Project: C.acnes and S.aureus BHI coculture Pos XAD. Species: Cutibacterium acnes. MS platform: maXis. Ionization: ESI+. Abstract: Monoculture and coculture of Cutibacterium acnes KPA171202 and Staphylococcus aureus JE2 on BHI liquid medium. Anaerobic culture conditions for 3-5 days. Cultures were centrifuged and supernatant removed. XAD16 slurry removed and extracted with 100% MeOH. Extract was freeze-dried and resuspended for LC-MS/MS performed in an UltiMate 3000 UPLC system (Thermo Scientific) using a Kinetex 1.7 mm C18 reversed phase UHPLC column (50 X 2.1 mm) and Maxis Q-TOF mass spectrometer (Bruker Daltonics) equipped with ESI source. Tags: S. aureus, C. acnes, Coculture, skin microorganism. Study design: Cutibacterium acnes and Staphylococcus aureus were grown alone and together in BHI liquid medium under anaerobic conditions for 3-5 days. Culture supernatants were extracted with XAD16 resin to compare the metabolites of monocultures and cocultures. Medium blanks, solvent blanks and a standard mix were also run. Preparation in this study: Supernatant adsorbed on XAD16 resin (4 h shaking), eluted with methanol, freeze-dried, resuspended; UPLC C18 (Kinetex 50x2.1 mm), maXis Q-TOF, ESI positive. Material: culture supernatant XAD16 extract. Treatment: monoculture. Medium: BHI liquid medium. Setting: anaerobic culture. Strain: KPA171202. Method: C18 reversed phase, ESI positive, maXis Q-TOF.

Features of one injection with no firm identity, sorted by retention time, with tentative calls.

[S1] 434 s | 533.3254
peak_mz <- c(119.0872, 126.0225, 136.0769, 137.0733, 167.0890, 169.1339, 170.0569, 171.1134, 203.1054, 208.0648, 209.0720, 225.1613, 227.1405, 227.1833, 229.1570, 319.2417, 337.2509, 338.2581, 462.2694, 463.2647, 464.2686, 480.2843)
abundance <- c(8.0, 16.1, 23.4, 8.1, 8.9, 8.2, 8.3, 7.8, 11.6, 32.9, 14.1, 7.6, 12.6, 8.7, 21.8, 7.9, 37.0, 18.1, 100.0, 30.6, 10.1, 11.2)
assignment <- c(NA, "C2H8NO3S+", "C8H10NO+", NA, "C10H15S+", "C9H17N2O+", NA, "C8H15N2O2+", NA, "C7H14NO4S+", "C13H9N2O+", "C12H21N2O2+", "C11H19N2O3+", "C14H27S+", "C11H21N2O3+", NA, "C19H33N2O3+", "C19H34N2O3+•", "C26H40NO4S+ (H9NO3 lost)", "C25H39N2O4S+ (CH10O3 lost)", NA, NA)
-> Likely Taurocholic acid, CC(CCC(=O)NCCS(=O)(=O)O)C1CCC2C3C(O)CC4CC(O)CCC4(C)C3CC(O)C12C or a close isomer (C26H45NO7S, [M+NH4]+). Class: Steroids and steroid derivatives.
Structure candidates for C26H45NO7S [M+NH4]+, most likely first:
CC(CCC(=O)NCCS(=O)(=O)O)C1C(O)CC2C3C(O)CC4CC(O)CCC4(C)C3CCC21C, p=0.09
CC(CCC(=O)NCCS(=O)(=O)O)C1CCC2C3(O)CCC4CC(O)CCC4(C)C3CC(O)C12C, p=0.08
Taurocholic acid, CC(CCC(=O)NCCS(=O)(=O)O)C1CCC2C3C(O)CC4CC(O)CCC4(C)C3CC(O)C12C, p=0.08
other, p=0.75

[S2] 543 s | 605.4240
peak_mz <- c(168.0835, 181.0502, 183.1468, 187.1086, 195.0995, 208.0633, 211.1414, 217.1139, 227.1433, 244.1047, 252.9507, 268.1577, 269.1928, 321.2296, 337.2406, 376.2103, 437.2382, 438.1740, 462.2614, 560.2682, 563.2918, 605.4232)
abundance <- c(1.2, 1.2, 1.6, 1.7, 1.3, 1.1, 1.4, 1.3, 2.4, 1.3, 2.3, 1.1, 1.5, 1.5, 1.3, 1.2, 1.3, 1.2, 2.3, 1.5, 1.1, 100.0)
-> Best ion formula, uncertain: C30H62NaO10+. Another ion of the same compound would help confirm this.

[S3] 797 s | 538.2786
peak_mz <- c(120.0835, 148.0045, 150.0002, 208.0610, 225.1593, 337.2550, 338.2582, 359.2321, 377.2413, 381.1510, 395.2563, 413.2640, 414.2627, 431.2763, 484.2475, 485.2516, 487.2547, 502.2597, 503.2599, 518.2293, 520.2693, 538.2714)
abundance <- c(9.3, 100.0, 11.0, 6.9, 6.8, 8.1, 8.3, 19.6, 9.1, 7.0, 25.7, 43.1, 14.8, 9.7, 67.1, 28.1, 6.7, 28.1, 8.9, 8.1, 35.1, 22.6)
assignment <- c(NA, NA, NA, "C10H10NO4+", NA, NA, NA, NA, NA, NA, NA, NA, "C23H37NNaO4+", "C24H40NaO5+", NA, NA, NA, NA, NA, NA, NA, NA)
-> Ion C26H45NNaO7S+, likely [M+Na]+ of C26H45NO7S; structure open. Class: Steroids and steroid derivatives.
Structure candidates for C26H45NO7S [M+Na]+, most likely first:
CC(CCC(=O)NCCS(=O)(=O)O)C1CCC2C3CC(O)C4CC(O)CCC4(C)C3CC(O)C12C, p=0.08
taurohyocholic acid, CC(CCC(=O)NCCS(=O)(=O)O)C1CCC2C3C(O)C(O)C4CC(O)CCC4(C)C3CCC12C, p=0.03
other, p=0.89

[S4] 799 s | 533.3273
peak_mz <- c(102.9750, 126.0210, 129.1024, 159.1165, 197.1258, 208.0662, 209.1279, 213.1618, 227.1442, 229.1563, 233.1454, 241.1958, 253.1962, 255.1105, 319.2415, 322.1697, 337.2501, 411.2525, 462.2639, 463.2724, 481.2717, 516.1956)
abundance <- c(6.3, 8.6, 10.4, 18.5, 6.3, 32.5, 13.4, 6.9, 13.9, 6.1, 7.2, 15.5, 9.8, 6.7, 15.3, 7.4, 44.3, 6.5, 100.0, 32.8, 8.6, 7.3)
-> Best ion formula, uncertain: C26H49N2O7S+.
